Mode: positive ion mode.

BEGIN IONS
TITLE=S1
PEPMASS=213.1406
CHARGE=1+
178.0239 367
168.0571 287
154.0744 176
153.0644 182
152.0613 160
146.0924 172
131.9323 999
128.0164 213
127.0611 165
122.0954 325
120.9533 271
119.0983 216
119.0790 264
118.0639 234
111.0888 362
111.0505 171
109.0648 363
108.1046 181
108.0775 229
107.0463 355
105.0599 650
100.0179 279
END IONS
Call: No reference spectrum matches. No confident formula. RT = 1044 s

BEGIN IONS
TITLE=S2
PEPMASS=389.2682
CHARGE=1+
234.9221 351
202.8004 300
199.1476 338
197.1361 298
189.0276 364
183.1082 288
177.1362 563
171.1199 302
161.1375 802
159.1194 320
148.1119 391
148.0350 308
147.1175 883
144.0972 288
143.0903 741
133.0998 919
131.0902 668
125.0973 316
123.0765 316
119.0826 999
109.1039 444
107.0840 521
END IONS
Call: Best ion formula, uncertain: C24H37O4+. Some main peaks are unassigned, so the spectrum may be mixed. RT = 1048 s

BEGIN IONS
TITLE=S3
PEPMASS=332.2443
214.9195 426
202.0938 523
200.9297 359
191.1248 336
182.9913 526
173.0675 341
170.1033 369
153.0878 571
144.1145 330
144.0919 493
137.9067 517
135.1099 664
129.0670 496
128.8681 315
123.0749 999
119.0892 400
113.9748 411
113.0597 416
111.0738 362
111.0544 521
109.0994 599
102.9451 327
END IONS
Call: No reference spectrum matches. No confident formula. By mass alone: 170.1033 C6H12N5O+. RT = 1050 s

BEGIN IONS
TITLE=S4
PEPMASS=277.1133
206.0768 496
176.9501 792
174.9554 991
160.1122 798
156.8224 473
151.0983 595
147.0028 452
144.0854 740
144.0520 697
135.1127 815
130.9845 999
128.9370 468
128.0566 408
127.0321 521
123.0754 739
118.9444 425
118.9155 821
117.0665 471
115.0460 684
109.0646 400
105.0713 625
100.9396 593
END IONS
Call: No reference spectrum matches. No confident formula. By mass alone: 160.1122 C11H14N+, 135.1127 C5H15N2O2+. RT = 1061 s

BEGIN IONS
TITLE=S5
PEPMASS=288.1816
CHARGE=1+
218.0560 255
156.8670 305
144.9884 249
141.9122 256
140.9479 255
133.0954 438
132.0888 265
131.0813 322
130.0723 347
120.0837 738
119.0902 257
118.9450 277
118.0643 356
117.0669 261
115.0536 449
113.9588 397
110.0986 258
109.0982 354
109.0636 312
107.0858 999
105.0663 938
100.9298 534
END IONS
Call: Best ion formula, uncertain: C14H26NO5+. This scan alone may not settle the call. Some main peaks are unassigned, so the spectrum may be mixed. RT = 1076 s

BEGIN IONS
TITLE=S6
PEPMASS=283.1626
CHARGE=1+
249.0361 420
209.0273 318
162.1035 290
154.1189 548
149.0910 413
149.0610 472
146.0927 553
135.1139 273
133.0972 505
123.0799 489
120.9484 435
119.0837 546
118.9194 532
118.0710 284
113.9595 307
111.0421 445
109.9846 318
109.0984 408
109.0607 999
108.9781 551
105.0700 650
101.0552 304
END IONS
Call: Best ion formula, uncertain: C12H24N2NaO4+. RT = 1081 s

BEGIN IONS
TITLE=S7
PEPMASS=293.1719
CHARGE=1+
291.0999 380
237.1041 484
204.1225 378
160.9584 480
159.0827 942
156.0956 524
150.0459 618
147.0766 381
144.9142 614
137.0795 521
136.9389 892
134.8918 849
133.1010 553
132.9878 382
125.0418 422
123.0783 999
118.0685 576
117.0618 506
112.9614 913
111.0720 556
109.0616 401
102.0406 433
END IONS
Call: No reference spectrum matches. No confident formula. By mass alone: 147.0766 C5H11N2O3+. RT = 1089 s

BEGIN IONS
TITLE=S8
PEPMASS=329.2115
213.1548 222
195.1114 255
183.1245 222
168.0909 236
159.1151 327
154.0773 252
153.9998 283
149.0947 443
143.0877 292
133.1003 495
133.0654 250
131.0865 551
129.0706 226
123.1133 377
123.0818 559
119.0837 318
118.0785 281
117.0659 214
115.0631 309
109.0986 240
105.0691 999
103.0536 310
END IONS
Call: Composition C21H29O3+; not identified further. Some main peaks are unassigned, so the spectrum may be mixed. RT = 1103 s

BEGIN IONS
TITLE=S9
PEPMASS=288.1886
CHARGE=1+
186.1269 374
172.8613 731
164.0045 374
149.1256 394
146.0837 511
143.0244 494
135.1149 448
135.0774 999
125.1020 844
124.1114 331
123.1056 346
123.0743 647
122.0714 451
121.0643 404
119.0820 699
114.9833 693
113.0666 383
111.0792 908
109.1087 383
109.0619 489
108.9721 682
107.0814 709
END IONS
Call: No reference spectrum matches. No confident formula. By mass alone: 119.0820 C4H11N2O2+, 107.0814 C3H11N2O2+. RT = 1113 s

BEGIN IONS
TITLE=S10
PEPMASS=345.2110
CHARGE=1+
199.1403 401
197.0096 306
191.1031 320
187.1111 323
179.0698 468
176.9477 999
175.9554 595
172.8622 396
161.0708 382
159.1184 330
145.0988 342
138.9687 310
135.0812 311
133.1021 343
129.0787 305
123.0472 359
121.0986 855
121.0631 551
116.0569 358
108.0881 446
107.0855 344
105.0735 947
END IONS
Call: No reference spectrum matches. No confident formula. By mass alone: 135.0812 C9H11O+, 133.1021 C10H13+, 107.0855 C8H11+. RT = 1129 s

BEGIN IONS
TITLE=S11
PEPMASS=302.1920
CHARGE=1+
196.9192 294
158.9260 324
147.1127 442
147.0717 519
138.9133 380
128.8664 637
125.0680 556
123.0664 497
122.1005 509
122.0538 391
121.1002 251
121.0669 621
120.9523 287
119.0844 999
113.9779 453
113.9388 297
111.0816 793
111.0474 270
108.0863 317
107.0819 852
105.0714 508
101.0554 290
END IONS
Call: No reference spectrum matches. No confident formula. By mass alone: 107.0819 C3H11N2O2+. RT = 1134 s

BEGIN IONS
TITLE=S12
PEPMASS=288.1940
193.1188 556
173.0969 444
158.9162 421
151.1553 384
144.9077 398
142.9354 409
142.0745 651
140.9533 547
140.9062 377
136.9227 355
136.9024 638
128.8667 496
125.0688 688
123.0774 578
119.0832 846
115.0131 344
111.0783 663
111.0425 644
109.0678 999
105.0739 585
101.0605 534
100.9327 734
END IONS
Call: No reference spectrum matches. No confident formula. By mass alone: 101.0605 C5H9O2+. RT = 1135 s

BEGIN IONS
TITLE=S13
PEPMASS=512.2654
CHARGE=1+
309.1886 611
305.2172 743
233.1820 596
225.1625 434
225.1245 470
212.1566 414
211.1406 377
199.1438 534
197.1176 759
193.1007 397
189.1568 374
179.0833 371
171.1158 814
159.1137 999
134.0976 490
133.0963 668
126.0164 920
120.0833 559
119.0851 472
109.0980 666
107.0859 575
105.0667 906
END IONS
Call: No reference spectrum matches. No confident formula. By mass alone: 119.0851 C9H11+, 107.0859 C8H11+. RT = 1139 s

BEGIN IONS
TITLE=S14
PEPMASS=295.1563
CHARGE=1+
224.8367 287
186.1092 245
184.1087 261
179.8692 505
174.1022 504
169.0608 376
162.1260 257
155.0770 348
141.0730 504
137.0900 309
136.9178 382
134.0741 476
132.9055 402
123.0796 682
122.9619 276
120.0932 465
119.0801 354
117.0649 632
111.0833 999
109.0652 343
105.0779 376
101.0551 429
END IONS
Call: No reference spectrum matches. No confident formula. By mass alone: 174.1022 C10H12N3+, 109.0652 C7H9O+. RT = 1153 s

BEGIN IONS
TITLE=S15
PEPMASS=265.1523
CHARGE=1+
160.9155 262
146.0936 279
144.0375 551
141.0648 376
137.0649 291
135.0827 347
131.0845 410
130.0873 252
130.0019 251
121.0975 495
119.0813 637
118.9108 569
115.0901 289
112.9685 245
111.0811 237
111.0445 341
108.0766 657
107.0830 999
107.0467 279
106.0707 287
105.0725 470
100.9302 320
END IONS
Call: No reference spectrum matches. No confident formula. By mass alone: 130.0873 C6H12NO2+, 121.0975 C4H13N2O2+, 119.0813 C4H11N2O2+, 111.0811 C7H11O+, 111.0445 C6H7O2+. RT = 1162 s

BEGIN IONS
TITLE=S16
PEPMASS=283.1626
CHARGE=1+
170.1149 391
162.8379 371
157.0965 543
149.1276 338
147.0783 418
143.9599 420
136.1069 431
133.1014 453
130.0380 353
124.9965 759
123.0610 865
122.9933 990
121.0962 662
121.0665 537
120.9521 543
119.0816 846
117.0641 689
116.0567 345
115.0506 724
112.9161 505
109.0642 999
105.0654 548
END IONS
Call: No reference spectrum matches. No confident formula. By mass alone: 119.0816 C4H11N2O2+, 115.0506 C4H7N2O2+, 105.0654 C3H9N2O2+. RT = 1166 s

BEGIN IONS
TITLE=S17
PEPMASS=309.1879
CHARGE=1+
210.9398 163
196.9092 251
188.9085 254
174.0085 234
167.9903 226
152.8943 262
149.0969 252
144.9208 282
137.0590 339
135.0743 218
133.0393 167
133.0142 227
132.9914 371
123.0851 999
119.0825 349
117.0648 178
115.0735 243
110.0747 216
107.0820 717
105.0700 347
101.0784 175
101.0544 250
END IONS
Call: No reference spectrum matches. No confident formula. By mass alone: 149.0969 C10H13O+, 107.0820 C3H11N2O2+, 105.0700 C8H9+. RT = 1169 s

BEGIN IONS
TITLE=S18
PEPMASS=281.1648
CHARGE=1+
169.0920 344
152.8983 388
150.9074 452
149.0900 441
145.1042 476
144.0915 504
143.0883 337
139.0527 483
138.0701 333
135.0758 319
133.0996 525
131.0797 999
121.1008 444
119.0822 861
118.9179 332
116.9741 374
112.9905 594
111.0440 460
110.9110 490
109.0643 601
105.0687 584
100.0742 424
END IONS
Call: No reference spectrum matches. No confident formula. By mass alone: 121.1008 C9H13+. RT = 1171 s

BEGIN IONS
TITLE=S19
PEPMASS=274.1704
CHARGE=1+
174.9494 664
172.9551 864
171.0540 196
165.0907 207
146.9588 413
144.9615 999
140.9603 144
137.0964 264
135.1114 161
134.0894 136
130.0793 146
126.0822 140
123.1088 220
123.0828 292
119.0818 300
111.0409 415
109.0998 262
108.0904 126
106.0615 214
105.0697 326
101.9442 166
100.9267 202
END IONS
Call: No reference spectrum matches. No confident formula. RT = 1179 s

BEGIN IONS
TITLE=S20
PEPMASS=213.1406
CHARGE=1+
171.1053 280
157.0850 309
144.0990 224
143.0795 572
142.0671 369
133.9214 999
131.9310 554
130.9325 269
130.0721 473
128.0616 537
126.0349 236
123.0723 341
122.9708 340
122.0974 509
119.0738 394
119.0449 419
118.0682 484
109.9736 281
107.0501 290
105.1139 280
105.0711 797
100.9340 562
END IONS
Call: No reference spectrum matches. No confident formula. RT = 1186 s

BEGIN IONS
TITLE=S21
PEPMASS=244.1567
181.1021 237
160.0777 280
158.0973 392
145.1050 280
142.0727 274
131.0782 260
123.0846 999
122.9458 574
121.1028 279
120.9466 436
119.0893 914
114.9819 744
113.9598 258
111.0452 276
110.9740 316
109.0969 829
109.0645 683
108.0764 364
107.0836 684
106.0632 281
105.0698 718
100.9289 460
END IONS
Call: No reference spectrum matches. No confident formula. RT = 1189 s

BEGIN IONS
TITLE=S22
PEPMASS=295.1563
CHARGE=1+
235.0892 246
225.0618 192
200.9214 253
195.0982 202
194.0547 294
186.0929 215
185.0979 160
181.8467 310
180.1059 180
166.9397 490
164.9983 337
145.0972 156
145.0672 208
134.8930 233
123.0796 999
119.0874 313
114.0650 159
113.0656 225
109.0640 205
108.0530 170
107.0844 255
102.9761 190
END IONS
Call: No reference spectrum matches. No confident formula. RT = 1207 s

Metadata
Listed for the study as a whole: rat, mouse
Acquired on: 6530 QTOF/MS
Preparation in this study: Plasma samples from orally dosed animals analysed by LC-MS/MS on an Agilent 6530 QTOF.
Material: plasma
Time: 1 h
Project: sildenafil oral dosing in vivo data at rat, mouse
